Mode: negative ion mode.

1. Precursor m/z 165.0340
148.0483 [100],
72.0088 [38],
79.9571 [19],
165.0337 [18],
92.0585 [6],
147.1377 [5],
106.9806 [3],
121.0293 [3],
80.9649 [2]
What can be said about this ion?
Composition C4H9N2O3S-; not identified further. This scan alone may not settle the call. The spectrum may be mixed. Observed at 370 s. Collision energy 35.

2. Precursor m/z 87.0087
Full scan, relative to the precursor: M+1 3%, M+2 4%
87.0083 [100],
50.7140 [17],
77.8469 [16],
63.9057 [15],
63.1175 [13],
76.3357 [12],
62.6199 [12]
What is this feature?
Composition C3H3O3-; not identified further. This scan alone may not settle the call. Observed at 371 s. Collision energy 35.

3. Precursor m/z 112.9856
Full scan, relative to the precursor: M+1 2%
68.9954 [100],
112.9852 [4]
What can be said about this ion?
Likely Trifluoroacetic acid, O=C(O)C(F)(F)F (C2HF3O2, [M-H]-). This scan alone may not settle the call. (p = 0.77). Observed at 371 s. Collision energy 35.
Peaks: m/z 112.9852 C2F3O2- precursor | m/z 68.9954 CF3- (CO2 lost)
Ranked candidates for C2HF3O2 [M-H]-: Trifluoroacetic acid, O=C(O)C(F)(F)F (0.77) | other (0.23)

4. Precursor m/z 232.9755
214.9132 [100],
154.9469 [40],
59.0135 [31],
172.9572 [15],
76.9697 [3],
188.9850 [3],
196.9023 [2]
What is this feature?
Likely inorganic or metal-containing ion. This scan alone may not settle the call. (p = 0.78) The spectrum may be mixed. Observed at 373 s. Collision energy 35.

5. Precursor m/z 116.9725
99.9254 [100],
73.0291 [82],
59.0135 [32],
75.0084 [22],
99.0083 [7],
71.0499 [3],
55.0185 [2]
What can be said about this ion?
No formula scored well. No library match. The spectrum may be mixed. Observed at 373 s. Collision energy 35.

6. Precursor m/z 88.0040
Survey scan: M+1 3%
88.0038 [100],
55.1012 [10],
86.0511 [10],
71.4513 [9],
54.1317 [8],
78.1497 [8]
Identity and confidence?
Composition C2H2NO3-; not identified further. This scan alone may not settle the call. Observed at 377 s. Collision energy 35.

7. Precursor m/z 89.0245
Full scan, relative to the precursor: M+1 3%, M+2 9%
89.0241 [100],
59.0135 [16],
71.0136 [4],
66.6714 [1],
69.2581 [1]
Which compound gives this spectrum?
Composition C3H5O3-; not identified further. Likely class: Organooxygen compounds. May be an in-source fragment. (p = 1.00). Observed at 377 s. Collision energy 35.
Peaks: m/z 89.0241 C3H5O3- precursor | m/z 71.0136 C3H3O2- (H2O lost) | m/z 59.0135 C2H3O2- (CH2O lost)

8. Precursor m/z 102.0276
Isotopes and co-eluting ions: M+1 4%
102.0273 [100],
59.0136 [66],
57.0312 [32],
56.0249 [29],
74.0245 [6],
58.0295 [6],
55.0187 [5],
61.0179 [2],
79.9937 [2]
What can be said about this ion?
No formula scored well. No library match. Observed at 378 s. Collision energy 35.

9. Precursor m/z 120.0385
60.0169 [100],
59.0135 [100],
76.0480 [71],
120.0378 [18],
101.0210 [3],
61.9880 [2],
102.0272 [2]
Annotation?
Neutral losses: CO2 to 76.0480, C2H4O2 to 60.0169. No formula scored well. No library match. Observed at 378 s. Collision energy 35.

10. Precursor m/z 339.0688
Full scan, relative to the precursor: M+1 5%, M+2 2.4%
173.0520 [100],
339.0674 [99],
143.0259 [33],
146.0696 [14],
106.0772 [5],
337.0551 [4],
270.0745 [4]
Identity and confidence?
Formula candidates: C13H16N4O3PS- (71% of fragment height). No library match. Observed at 379 s. Collision energy 35.

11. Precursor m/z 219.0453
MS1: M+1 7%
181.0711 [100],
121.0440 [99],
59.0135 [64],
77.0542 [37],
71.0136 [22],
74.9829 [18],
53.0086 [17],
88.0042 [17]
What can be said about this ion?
Composition C6H14ClO6-; not identified further. The selected precursor is its M+2 isotope peak. Observed at 382 s. Collision energy 35.

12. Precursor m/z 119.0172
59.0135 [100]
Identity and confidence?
Composition C4H7O2S-; not identified further. This ion alone may not settle the call. (p = 0.95) The spectrum may be mixed. Observed at 382 s. Collision energy 35.
Peaks: m/z 59.0135 C2H3O2- (C2H4S lost)

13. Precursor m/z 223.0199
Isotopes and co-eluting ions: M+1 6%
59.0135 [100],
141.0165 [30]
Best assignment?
Reads as salt cluster ion (C6H9O6Na2-). This scan alone may not settle the call. (p = 0.95). Observed at 386 s. Collision energy 35.

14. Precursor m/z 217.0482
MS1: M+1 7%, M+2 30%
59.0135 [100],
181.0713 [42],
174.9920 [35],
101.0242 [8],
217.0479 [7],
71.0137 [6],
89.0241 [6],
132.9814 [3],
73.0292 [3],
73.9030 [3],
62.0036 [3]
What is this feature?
Likely Mannitol, OCC(O)C(O)C(O)C(O)CO or a close isomer (C6H14O6, [M+Cl]-). (p = 0.78). Observed at 386 s. Collision energy 35.
Peaks: m/z 217.0479 C6H14ClO6- precursor | m/z 181.0713 C6H13O6- (HCl lost) | m/z 101.0242 C4H5O3- (C2H9ClO3 lost) | m/z 89.0241 C3H5O3- (C3H9ClO3 lost) | m/z 71.0137 C3H3O2- (C3H11ClO4 lost) | m/z 59.0135 C2H3O2- (C4H11ClO4 lost)
Ranked candidates for C6H14O6 [M+Cl]-: Mannitol, OCC(O)C(O)C(O)C(O)CO (0.78) | 2-(hydroxymethyl)pentane-1,2,3,4,5-pentol, OCC(O)C(O)C(O)(CO)CO (0.04) | other (0.18)

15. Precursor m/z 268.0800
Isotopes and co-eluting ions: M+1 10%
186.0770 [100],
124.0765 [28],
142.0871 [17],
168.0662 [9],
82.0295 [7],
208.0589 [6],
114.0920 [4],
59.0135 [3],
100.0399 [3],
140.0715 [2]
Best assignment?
By mass alone: 168.0662 C8H10NO3-, 142.0871 C7H12NO2-, 124.0765 C7H10NO-, 82.0295 C4H4NO-. No formula scored well. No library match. Observed at 386 s. Collision energy 35.

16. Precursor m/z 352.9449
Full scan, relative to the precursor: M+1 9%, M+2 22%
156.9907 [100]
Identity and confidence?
Reads as salt cluster ion (C6H12O10PK2-). This scan alone may not settle the call. (p = 0.91). Observed at 391 s. Collision energy 35.

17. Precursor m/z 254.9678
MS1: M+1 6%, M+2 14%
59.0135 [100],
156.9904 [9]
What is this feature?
Reads as salt cluster ion (C6H9O6K2-). (p = 0.97). Observed at 391 s. Collision energy 35.

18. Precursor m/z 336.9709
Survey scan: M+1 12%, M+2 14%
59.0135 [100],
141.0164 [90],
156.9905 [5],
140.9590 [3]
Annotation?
Reads as salt cluster ion (C8H12O8NaK2-). (p = 0.82). Observed at 394 s. Collision energy 35.

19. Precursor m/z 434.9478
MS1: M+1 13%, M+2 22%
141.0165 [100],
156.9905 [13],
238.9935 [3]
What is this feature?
Reads as salt cluster ion (C8H15O12PNaK2-). (p = 0.89). Observed at 395 s. Collision energy 35.

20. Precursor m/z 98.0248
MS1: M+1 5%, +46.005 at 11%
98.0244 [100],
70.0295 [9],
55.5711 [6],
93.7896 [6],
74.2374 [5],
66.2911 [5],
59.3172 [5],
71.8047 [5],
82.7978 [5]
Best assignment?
Composition C4H4NO2-; not identified further. This scan alone may not settle the call. Observed at 395 s. Collision energy 35.

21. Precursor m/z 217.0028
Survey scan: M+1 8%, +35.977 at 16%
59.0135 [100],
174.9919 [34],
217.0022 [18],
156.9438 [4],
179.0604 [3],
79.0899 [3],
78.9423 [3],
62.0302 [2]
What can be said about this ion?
Neutral losses: C2H2O to 174.9919. By mass alone: 59.0135 C2H3O2-. No formula scored well. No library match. Observed at 402 s. Collision energy 35.

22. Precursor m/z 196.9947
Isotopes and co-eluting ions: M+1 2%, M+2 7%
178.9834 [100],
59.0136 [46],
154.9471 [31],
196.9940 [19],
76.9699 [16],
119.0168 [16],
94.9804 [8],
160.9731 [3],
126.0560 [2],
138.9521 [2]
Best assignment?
Neutral losses: H2O to 178.9834, C3H6 to 154.9471. Formula candidates: C5H9O4S2- (93% of fragment height). The first would be C5H10O4S2 as [M-H]-. If C5H9O4S2-: assigned ions: 178.9834 C5H7O3S2-, 154.9471 C2H3O4S2-, 119.0168 C4H7O2S-, 94.9804 CH3O3S-, 76.9699 CHO2S-, 59.0136 C2H3O2-. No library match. Observed at 402 s. Collision energy 35.

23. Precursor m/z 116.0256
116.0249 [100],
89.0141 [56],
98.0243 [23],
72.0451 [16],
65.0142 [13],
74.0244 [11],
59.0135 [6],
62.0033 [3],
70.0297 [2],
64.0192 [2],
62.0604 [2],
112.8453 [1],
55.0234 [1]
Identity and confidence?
Ion C6H2N3-, likely [M-H]- of C6H3N3; structure open. The spectrum may be mixed. Observed at 403 s. Collision energy 35.

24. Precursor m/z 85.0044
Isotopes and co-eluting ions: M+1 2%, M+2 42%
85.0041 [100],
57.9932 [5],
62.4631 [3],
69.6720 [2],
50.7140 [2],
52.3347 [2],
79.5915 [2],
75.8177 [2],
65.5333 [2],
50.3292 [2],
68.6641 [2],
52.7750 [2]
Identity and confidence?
Composition C2HN2O2-; not identified further. This scan alone may not settle the call. Observed at 405 s. Collision energy 35.

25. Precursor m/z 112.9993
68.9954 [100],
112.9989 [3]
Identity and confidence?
Tentative composition C3HN2O3-. This scan alone may not settle the call. Much of the strong signal is not assigned to this ion. The spectrum may be mixed. Observed at 406 s. Collision energy 35.

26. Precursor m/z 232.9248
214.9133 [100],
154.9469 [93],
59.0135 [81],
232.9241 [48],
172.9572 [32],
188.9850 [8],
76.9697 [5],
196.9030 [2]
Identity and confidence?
Likely inorganic or metal-containing ion. (p = 0.80) The spectrum may be mixed. Observed at 406 s. Collision energy 35.

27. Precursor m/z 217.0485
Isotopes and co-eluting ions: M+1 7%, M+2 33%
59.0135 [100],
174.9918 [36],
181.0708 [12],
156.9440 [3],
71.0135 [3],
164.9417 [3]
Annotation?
Likely Mannitol, OCC(O)C(O)C(O)C(O)CO or a close isomer (C6H14O6, [M+Cl]-). (p = 0.78). Observed at 407 s. Collision energy 35.
Peaks: m/z 181.0708 C6H13O6- (HCl lost) | m/z 59.0135 C2H3O2- (C4H11ClO4 lost)
Ranked candidates for C6H14O6 [M+Cl]-: Mannitol, OCC(O)C(O)C(O)C(O)CO (0.78) | 2-(hydroxymethyl)pentane-1,2,3,4,5-pentol, OCC(O)C(O)C(O)(CO)CO (0.04) | other (0.18)

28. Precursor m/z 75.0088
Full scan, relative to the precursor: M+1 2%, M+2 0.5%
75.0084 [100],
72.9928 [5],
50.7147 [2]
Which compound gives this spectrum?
Composition C2H3O3-; not identified further. This scan alone may not settle the call. Observed at 407 s. Collision energy 35.

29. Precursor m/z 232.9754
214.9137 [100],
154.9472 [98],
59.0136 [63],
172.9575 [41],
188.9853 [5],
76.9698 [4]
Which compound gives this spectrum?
Likely inorganic or metal-containing ion. This scan alone may not settle the call. (p = 0.78) The spectrum may be mixed. Observed at 409 s. Collision energy 35.

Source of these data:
Organism: Homo sapiens
Instrument: Thermo Orbitrap Fusion Lumos Tribrid
Method: HILIC negative mode
Material: pre-infusion CD19 CAR-T cells
Clinical group: leukemia
Run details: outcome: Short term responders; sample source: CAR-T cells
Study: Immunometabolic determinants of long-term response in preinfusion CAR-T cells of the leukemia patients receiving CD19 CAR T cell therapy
